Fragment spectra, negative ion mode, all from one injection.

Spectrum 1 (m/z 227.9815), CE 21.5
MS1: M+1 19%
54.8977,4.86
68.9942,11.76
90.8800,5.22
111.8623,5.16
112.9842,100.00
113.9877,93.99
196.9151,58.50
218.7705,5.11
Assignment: Reads as inorganic or metal-containing ion. It comes off at 2146 s.

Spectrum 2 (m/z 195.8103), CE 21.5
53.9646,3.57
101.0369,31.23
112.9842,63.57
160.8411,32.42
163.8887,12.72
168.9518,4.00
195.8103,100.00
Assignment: Reads as inorganic or metal-containing ion. It comes off at 2141 s.

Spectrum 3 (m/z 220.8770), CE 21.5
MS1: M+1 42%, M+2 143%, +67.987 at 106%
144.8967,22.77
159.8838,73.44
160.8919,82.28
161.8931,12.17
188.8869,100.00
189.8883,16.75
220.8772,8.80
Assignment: Reads as inorganic or metal-containing ion. It comes off at 2141 s.

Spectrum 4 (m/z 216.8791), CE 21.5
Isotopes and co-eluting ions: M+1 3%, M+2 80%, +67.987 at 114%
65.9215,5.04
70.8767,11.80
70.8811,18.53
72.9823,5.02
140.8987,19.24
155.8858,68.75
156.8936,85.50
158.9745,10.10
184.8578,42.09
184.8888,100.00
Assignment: Reads as inorganic or metal-containing ion. It comes off at 2139 s.

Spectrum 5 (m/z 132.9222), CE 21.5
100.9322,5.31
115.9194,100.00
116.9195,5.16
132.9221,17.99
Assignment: Reads as inorganic or metal-containing ion. A better scan would help confirm this. It comes off at 2145 s.

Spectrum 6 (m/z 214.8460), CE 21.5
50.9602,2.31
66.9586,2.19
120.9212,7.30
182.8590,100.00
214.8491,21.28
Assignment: Reads as inorganic or metal-containing ion. A better scan would help confirm this. The spectrum may be mixed. It comes off at 2146 s.

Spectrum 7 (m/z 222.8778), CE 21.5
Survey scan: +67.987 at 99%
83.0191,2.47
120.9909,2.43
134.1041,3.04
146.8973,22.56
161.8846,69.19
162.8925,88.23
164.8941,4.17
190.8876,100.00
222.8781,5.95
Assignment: Reads as inorganic or metal-containing ion. It comes off at 2146 s.

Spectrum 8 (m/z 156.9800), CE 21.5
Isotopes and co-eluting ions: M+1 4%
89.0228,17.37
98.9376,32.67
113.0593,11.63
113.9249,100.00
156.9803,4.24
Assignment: Reads as inorganic or metal-containing ion. It comes off at 2140 s.

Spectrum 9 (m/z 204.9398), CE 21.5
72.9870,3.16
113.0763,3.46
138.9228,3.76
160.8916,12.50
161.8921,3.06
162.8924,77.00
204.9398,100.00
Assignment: Reads as inorganic or metal-containing ion. A better scan would help confirm this. It comes off at 2141 s.

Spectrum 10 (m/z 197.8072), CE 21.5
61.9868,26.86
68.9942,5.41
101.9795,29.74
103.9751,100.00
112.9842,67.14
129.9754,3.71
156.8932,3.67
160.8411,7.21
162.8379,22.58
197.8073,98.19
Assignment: Reads as inorganic or metal-containing ion. The spectrum may be mixed. It comes off at 2140 s.

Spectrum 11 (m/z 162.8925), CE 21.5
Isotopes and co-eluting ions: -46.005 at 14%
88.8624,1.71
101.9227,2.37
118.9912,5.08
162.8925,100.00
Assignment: Reads as inorganic or metal-containing ion. A better scan would help confirm this. It comes off at 2145 s.

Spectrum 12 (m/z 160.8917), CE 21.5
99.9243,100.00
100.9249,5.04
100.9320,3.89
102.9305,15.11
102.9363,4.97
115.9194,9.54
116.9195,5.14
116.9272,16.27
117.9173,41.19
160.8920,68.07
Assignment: Reads as inorganic or metal-containing ion. The spectrum may be mixed. It comes off at 2145 s.

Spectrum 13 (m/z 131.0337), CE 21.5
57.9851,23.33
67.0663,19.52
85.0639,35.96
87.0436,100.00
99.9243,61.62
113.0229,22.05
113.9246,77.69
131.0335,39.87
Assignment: Mass differences fit CO2 to 87.0436. The spectrum may be mixed. It comes off at 2141 s.

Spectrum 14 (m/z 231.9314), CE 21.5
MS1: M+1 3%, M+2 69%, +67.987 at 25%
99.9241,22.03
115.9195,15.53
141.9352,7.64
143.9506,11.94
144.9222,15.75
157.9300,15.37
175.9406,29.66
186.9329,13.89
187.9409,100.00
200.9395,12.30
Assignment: Reads as inorganic or metal-containing ion. It comes off at 2140 s.

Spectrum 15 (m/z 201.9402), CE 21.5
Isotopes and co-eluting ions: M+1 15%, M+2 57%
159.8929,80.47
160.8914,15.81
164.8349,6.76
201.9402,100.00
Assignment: Reads as inorganic or metal-containing ion. It comes off at 2144 s.

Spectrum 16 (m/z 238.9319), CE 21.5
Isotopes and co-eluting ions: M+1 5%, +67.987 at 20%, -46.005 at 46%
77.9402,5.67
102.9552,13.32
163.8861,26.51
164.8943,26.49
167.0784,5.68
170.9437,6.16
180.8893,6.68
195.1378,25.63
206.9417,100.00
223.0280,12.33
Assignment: Reads as inorganic or metal-containing ion. It comes off at 2144 s.

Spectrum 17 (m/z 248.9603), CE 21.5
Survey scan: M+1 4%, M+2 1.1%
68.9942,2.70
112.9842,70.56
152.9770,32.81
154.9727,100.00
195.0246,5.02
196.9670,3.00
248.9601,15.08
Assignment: Reads as inorganic or metal-containing ion. It comes off at 2139 s.

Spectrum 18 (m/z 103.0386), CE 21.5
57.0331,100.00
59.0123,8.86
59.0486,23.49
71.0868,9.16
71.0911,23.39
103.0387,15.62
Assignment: Mass differences fit CO2 to 59.0486, CH2O2 to 57.0331. It comes off at 2144 s.

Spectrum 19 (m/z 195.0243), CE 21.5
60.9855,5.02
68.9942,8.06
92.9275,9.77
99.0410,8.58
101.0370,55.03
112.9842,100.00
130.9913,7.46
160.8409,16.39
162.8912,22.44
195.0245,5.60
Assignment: Reads as inorganic or metal-containing ion. The spectrum may be mixed. It comes off at 2139 s.

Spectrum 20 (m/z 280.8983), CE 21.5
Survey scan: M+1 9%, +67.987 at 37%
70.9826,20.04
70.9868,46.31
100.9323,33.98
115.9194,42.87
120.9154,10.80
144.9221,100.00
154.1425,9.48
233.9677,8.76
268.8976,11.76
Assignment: Reads as inorganic or metal-containing ion. It comes off at 2145 s.

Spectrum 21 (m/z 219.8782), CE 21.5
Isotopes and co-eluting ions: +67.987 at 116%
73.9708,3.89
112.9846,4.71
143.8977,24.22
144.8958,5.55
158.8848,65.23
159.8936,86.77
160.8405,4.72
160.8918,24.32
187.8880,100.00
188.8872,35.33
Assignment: Reads as inorganic or metal-containing ion. It comes off at 2141 s.

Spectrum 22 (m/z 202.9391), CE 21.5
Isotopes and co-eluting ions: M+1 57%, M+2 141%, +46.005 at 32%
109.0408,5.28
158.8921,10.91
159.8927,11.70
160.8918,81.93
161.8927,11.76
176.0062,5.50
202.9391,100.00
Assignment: Reads as inorganic or metal-containing ion. It comes off at 2144 s.

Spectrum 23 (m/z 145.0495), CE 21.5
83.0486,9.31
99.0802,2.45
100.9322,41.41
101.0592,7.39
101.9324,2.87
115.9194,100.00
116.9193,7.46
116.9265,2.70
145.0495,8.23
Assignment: Reads as inorganic or metal-containing ion. The spectrum may be mixed. It comes off at 2143 s.

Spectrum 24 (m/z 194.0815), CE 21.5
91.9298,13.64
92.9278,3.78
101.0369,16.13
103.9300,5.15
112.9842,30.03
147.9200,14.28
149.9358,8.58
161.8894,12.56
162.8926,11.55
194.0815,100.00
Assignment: Reads as inorganic or metal-containing ion. A better scan would help confirm this. The spectrum may be mixed. It comes off at 2140 s.

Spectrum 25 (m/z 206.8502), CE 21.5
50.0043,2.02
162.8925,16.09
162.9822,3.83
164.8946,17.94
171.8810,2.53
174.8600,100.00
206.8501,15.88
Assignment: Reads as inorganic or metal-containing ion. It comes off at 2141 s.

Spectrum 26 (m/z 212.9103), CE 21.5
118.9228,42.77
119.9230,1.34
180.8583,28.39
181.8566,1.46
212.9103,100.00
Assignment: Reads as inorganic or metal-containing ion. It comes off at 2145 s.

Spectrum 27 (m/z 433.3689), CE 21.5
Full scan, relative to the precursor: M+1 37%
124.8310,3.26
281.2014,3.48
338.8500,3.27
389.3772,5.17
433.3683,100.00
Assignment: Best ion formula, uncertain: C28H49O3-. It comes off at 2142 s.

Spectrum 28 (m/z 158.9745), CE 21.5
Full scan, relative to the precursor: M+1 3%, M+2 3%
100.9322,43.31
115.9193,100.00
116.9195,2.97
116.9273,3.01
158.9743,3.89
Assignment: Reads as inorganic or metal-containing ion. It comes off at 2140 s.

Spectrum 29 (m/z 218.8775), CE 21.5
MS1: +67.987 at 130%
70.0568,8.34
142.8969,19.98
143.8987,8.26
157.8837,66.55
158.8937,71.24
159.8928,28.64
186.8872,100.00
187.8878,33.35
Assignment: Reads as inorganic or metal-containing ion. It comes off at 2144 s.

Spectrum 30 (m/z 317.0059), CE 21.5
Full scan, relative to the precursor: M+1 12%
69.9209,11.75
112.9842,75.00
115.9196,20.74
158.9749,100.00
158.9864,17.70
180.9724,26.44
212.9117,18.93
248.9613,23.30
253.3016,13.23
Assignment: Reads as inorganic or metal-containing ion. It comes off at 2143 s.

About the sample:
Species: Solanum lycopersicum
Mass spectrometer: Thermo Q Exactive Plus Orbitrap
Sample metadata: treatment: hypoxia (48 h waterlogging); method: C30 reversed phase, negative mode; material: roots; strain: Moneymaker; extract: isopropanol/chloroform/methanol lipid extraction; chromatography: Reversed phase; Thermo Accucore C30 (150 x 2.1mm,2.6um)
Study: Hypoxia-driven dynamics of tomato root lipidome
